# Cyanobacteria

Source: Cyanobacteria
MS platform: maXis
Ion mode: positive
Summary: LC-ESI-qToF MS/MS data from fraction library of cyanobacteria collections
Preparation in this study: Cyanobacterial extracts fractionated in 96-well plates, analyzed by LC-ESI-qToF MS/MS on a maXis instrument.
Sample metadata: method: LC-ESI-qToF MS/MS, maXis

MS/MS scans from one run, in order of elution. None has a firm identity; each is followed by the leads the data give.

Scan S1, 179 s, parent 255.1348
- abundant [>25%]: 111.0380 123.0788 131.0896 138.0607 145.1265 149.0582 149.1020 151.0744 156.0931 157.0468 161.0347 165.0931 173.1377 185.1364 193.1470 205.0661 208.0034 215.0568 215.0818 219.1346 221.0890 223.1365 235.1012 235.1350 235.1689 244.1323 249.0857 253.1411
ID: Ion formula probably C12H19N2O4+. The call may need more than this one scan. Much of the strong signal is not assigned to this ion.

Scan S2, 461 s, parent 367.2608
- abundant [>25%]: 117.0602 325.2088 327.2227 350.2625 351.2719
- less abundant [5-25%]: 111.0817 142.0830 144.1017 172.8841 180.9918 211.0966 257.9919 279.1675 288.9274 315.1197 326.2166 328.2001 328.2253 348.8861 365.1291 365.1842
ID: Ion formula probably C23H36NaO2+. Another ion of the same compound would help confirm this.

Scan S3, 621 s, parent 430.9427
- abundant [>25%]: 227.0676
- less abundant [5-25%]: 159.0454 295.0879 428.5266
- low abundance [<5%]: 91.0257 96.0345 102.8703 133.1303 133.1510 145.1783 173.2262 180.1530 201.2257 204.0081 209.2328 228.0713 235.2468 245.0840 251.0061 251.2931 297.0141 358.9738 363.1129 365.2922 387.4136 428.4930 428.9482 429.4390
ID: Likely inorganic or metal-containing ion. A better scan would help confirm this. Estimated probability 0.61.

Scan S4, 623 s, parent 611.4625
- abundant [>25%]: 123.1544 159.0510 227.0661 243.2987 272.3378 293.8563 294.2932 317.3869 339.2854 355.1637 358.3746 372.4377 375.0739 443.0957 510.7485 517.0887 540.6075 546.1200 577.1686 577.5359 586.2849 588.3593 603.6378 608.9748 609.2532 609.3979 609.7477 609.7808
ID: Ion formula probably C39H63O5+. A better scan would help confirm this.

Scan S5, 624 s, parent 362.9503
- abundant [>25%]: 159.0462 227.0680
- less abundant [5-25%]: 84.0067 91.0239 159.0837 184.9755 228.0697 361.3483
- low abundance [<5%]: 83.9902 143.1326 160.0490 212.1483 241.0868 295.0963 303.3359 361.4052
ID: Likely inorganic or metal-containing ion. A better scan would help confirm this. Estimated probability 0.74.

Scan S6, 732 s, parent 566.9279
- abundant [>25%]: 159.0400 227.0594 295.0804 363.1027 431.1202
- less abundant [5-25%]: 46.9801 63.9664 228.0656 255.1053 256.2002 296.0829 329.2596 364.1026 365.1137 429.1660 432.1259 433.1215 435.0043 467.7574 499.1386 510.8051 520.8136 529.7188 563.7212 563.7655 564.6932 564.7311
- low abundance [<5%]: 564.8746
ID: Likely inorganic or metal-containing ion. A better scan would help confirm this. Estimated probability 0.65.

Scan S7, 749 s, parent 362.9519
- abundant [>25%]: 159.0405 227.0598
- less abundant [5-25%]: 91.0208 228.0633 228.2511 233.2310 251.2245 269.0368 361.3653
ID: Likely inorganic or metal-containing ion. A better scan would help confirm this. Estimated probability 0.72.
